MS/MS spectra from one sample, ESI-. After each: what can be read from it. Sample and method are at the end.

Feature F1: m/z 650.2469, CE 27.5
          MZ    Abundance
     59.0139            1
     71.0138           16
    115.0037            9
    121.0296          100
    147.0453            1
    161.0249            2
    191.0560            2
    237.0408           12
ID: Small ions: 115.0037 C4H3O4-, 71.0138 C3H3O2-. Tentative formulas, best first: C31H40NO14-, score 0.38.

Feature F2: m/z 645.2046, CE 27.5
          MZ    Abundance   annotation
     55.0189           11     C3H3O-
     57.0346            8     C3H5O-
     59.0139           42    C2H3O2-
     71.0139           75    C3H3O2-
     73.0296           27    C3H5O2-
     83.0139           18    C4H3O2-
     85.0296           50    C4H5O2-
     87.0090            2
     89.0246            6    C3H5O3-
     92.1005            2
     93.0347            2
     95.0141            6    C5H3O2-
     96.9602            5
     99.0091            9    C4H3O3-
    101.0244           64    C4H5O3-
    113.0245           29    C5H5O3-
    125.0246            8    C6H5O3-
    143.0348            2
    153.0200            7    C7H5O4-
    159.0297            3
    161.0458           26    C6H9O5-
    169.0146            7    C7H5O5-
    173.0463            3
    191.0563           48   C7H11O6-
    269.1039           19  C13H17O6-
    313.0935          100  C14H17O8-
    331.0696            2
    353.0886            5  C16H17O9-
ID: Best ion formula, uncertain: C28H37O17-.

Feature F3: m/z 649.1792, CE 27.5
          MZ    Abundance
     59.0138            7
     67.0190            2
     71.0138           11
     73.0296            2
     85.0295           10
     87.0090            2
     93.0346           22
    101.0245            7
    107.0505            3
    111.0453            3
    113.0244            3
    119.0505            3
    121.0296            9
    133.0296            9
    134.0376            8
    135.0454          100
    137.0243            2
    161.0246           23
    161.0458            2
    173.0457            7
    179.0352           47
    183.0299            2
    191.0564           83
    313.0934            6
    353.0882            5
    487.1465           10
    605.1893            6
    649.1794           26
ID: Small ions: 101.0245 C4H5O3-, 93.0346 C6H5O-, 85.0295 C4H5O2-, 71.0138 C3H3O2-, 59.0138 C2H3O2-. Tentative formulas, best first: C30H33O16-, score 0.40.

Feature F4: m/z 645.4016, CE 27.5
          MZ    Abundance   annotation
     59.0139          100    C2H3O2-
    156.9911            2
    173.0453            1
    399.2413            1
    471.3502            5  C30H47O4-
    471.8811            1
    587.3998            1
ID: Best ion formula, uncertain: C37H57O9-.

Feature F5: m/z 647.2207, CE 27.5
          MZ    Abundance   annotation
     59.0139            1
     85.0296            7    C4H5O2-
     87.0087            1
     93.0347            2
    111.0452            1
    127.0402            2
    135.0453            1
    161.0246            2
    173.0455            2
    179.0351            1
    191.0564          100   C7H11O6-
    353.0885           10  C16H17O9-
ID: Likely formula C28H40O17 ([M-H]-, ion C28H39O17-).

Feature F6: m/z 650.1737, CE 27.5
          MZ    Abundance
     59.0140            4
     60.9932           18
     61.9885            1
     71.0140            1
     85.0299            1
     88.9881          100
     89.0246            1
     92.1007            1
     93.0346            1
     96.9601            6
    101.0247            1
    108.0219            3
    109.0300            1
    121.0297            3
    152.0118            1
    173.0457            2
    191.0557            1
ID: Tentative formulas, best first: C30H36NO11S2-, score 0.54; C29H32NO16-, score 0.45. If right, neutral C30H37NO11S2, [M-H]-. Under C30H36NO11S2-: main product ions: 96.9601 HO4S-, 88.9881 C2HO4-, 60.9932 CHO3-.

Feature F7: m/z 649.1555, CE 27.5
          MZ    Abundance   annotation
     59.0139            7    C2H3O2-
     71.0137            2
     73.0296            1
     87.0089            1
     89.0246            1
     93.0347            1
     96.9603            3
    101.0244            2
    113.0246            1
    117.0347           30     C8H5O-
    119.0503            6     C8H7O-
    145.0297          100    C9H5O2-
    163.0402            5    C9H7O3-
    191.0560            2
    307.0834            1
    571.1692            2
    613.1785           17 C27H33O16- (HCl lost)
ID: [M+Cl]- of C27H34O16; a weak lead is CC(=O)OCC1OC(OC2(COC(C)=O)OC(CO)C(O)C2OC(=O)C=Cc2ccc(O)cc2)C(O)C(O)C1OC(C)=O or something close to it.

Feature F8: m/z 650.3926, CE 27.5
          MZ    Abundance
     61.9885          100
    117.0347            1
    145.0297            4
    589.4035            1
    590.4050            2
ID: Tentative formulas, best first: C35H56NO10-, score 0.29.

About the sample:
Study organism: Prunus persica
Mass spectrometer: Q Exactive
Study: Reference metabolome of Prunus persica, several tissues, redundant spectra removed
